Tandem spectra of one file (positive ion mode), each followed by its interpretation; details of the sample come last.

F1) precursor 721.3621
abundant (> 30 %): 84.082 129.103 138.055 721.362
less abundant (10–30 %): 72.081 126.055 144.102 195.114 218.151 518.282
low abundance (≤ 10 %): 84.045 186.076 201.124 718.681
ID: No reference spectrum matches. No confident formula. Small ions: 144.102 C7H14NO2+, 138.055 C7H8NO2+, 129.103 C6H13N2O+, 126.055 C6H8NO2+, 84.082 C5H10N+, 84.045 C4H6NO+, 72.081 C4H10N+. Commonly read as 84.082 (lysine or pipecolate immonium), though other structures fit. RT 5.5 min.

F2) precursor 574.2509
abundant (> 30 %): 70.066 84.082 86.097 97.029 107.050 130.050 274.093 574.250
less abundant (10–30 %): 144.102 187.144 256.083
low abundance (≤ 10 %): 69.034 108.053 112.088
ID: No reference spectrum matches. Candidate ion formulas, none certain: C27H36N5O9+ 0.09. Small ions: 144.102 C7H14NO2+, 130.050 C5H8NO3+, 112.088 C5H10N3+, 107.050 C7H7O+, 97.029 C5H5O2+, 86.097 C5H12N+, 84.082 C5H10N+, 70.066 C4H8N+. Commonly read as 86.097 (leucine or isoleucine immonium), 84.082 (lysine or pipecolate immonium), 70.066 (proline immonium), though other structures fit. RT 5.1 min.

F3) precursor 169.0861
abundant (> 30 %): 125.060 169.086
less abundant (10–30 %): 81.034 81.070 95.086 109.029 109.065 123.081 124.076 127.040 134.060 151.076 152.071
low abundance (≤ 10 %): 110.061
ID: Ion C9H13O3+, likely [M+H]+ of C9H12O3; structure open. Confidence 0.88. RT 5.9 min.
Fragment ions: 81.034: C5H5O+ (loss of C4H8O2); 81.070: C6H9+ (loss of C3H4O3); 95.086: C7H11+ (loss of C2H2O3); 109.029: C6H5O2+ (loss of C3H8O); 109.065: C7H9O+ (loss of C2H4O2); 123.081: C8H11O+ (loss of CH2O2); 125.060: C7H9O2+ (loss of C2H4O); 127.040: C6H7O3+ (loss of C3H6); 151.076: C9H11O2+ (loss of H2O); 169.086: C9H13O3+ precursor

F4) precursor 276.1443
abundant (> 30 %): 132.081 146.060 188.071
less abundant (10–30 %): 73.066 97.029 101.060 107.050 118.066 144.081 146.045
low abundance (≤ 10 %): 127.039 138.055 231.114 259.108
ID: Ion formula probably C12H22NO6+. Confidence 0.81. RT 5.5 min.
Fragment ions: 73.066: C4H9O+; 97.029: C5H5O2+ (loss of C7H17NO4); 101.060: C5H9O2+ (loss of C7H13NO4); 107.050: C7H7O+ (loss of C5H15NO5); 118.066: C8H8N+ (loss of C4H14O6); 127.039: C6H7O3+ (loss of C6H15NO3); 132.081: C9H10N+ (loss of C3H12O6); 138.055: C7H8NO2+ (loss of C5H14O4); 144.081: C10H10N+ (loss of C2H12O6); 146.045: C5H8NO4+ (loss of C7H14O2); 146.060: C9H8NO+ (loss of C3H14O5); 188.071: C11H10NO2+ (loss of CH12O4)

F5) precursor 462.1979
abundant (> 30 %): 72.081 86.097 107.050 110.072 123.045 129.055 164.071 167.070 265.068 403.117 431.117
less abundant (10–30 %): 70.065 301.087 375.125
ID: Ion formula probably C20H32NO11+. This ion alone may not settle the call. Confidence 0.84. RT 5.5 min.
Fragment ions: 70.065: C4H8N+; 72.081: C4H10N+; 86.097: C5H12N+; 107.050: C7H7O+; 123.045: C7H7O2+; 129.055: C6H9O3+; 164.071: C9H10NO2+; 167.070: C9H11O3+

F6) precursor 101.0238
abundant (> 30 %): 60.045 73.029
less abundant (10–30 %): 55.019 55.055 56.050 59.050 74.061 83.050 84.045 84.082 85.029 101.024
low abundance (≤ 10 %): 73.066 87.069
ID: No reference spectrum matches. No confident formula. Neutral losses: CO to 73.029, CH2O2 to 55.019. Small ions: 85.029 C4H5O2+, 73.029 C3H5O2+. RT 5.5 min.

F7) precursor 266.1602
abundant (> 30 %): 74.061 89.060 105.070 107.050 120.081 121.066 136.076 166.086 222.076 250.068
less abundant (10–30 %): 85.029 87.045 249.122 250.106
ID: Ion formula C11H24NO6+; adduct and structure open. A better scan would help confirm this. Confidence 0.93. RT 5.3 min.
Fragment ions: 85.029: C4H5O2+ (loss of C7H19NO4); 87.045: C4H7O2+ (loss of C7H17NO4); 89.060: C4H9O2+ (loss of C7H15NO4); 105.070: C8H9+ (loss of C3H15NO6); 107.050: C7H7O+ (loss of C4H17NO5); 121.066: C8H9O+ (loss of C3H15NO5); 166.086: C9H12NO2+ (loss of C2H12O4)

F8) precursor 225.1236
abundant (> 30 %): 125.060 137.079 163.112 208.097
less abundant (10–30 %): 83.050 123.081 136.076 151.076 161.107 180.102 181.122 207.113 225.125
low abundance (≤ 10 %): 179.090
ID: Ion C11H17N2O3+, likely [M+H]+ of C11H16N2O3; structure open. Confidence 0.84. RT 5.2 min.
Fragment ions: 83.050: C5H7O+ (loss of C6H10N2O2); 123.081: C8H11O+ (loss of C3H6N2O2); 125.060: C7H9O2+ (loss of C4H8N2O); 136.076: C8H10NO+ (loss of C3H7NO2); 151.076: C9H11O2+ (loss of C2H6N2O); 161.107: C10H13N2+ (loss of CH2O2 + H2O); 180.102: C10H14NO2+ (loss of CH3NO); 207.113: C11H15N2O2+ (loss of H2O); 208.097: C11H14NO3+ (loss of NH3); 225.125: C11H17N2O3+ precursor

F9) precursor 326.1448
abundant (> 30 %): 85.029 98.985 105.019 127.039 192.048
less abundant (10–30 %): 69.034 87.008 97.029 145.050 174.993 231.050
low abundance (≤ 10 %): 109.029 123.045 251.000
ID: Ion C12H24NO9+, likely [M+NH4]+ of C12H20O9; structure open. Confidence 0.96. RT 5.6 min.
Candidates for C12H20O9 [M+NH4]+, with the chance of each: CC(C)OC1OC(COC(=O)CC(=O)O)C(O)C(O)C1O (in silico): 0.15; CCCOC1OC(COC(=O)CC(=O)O)C(O)C(O)C1O (in silico): 0.06; other: 0.79
Fragment ions: 69.034: C4H5O+; 85.029: C4H5O2+; 87.008: C3H3O3+; 97.029: C5H5O2+; 105.019: C3H5O4+; 109.029: C6H5O2+; 123.045: C7H7O2+; 127.039: C6H7O3+ (loss of C6H17NO6); 145.050: C6H9O4+ (loss of C6H15NO5); 231.050: C9H11O7+ (loss of C3H13NO2)

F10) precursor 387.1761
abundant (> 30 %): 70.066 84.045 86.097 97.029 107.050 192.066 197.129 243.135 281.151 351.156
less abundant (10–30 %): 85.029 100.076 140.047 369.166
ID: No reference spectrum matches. No confident formula. Neutral losses: H2O to 369.166, 2 H2O to 351.156. Small ions: 107.050 C7H7O+, 100.076 C5H10NO+, 97.029 C5H5O2+, 86.097 C5H12N+, 85.029 C4H5O2+, 84.045 C4H6NO+. Commonly read as 86.097 (leucine or isoleucine immonium), 84.045 (glutamate or glutamine fragment), though other structures fit. RT 5.2 min.

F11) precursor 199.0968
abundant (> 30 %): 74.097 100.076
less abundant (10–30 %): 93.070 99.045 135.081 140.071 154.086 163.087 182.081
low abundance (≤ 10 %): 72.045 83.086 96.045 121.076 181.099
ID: Ion formula probably C10H15O4+. Some main peaks are unassigned, so the spectrum may be mixed. RT 5.2 min.

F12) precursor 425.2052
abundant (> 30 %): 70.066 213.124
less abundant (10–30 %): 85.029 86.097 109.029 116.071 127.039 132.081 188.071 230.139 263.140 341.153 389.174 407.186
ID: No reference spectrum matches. Candidate ion formulas, none certain: C22H30N2NaO5+ 0.12. Small ions: 132.081 C9H10N+, 127.039 C6H7O3+, 116.071 C5H10NO2+, 109.029 C6H5O2+, 86.097 C5H12N+, 85.029 C4H5O2+, 70.066 C4H8N+. Commonly read as 86.097 (leucine or isoleucine immonium), 70.066 (proline immonium), though other structures fit. RT 5.5 min.

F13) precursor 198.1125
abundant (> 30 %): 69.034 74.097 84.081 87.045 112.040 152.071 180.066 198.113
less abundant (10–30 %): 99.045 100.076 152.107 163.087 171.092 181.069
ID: Ion formula C10H16NO3+; adduct and structure open. Confidence 0.99. RT 5.0 min.
Fragment ions: 69.034: C4H5O+ (loss of C6H11NO2); 74.097: C4H12N+ (loss of C6H4O3); 84.081: C5H10N+ (loss of C5H6O3); 87.045: C4H7O2+ (loss of C6H9NO); 99.045: C5H7O2+ (loss of C5H9NO); 100.076: C5H10NO+ (loss of C5H6O2); 112.040: C5H6NO2+ (loss of C5H10O); 152.071: C8H10NO2+ (loss of C2H6O); 152.107: C9H14NO+ (loss of CH2O2); 198.113: C10H16NO3+ precursor

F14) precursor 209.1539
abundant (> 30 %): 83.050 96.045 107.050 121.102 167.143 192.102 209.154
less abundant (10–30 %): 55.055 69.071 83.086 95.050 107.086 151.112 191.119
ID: Ion C13H21O2+, likely [M+H]+ of C13H20O2; structure open. Confidence 0.95. RT 5.5 min.
Fragment ions: 55.055: C4H7+ (loss of C9H14O2); 69.071: C5H9+ (loss of C8H12O2); 83.050: C5H7O+ (loss of C8H14O); 83.086: C6H11+ (loss of C7H10O2); 95.050: C6H7O+ (loss of C7H14O); 107.050: C7H7O+ (loss of C6H14O); 107.086: C8H11+ (loss of C5H10O2); 121.102: C9H13+ (loss of C4H8O2); 151.112: C10H15O+ (loss of C3H6O); 167.143: C11H19O+ (loss of C2H2O); 209.154: C13H21O2+ precursor

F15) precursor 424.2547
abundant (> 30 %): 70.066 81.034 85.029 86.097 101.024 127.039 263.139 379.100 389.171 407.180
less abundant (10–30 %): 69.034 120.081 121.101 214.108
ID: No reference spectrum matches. No confident formula. Small ions: 127.039 C6H7O3+, 121.101 C9H13+, 120.081 C8H10N+, 101.024 C4H5O3+, 86.097 C5H12N+, 85.029 C4H5O2+, 81.034 C5H5O+. Commonly read as 120.081 (phenylalanine immonium), 86.097 (leucine or isoleucine immonium), though other structures fit. RT 5.7 min.

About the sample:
Sample origin: Cyrtopodium glutiniferum
MS platform: Q Exactive Plus
Preparation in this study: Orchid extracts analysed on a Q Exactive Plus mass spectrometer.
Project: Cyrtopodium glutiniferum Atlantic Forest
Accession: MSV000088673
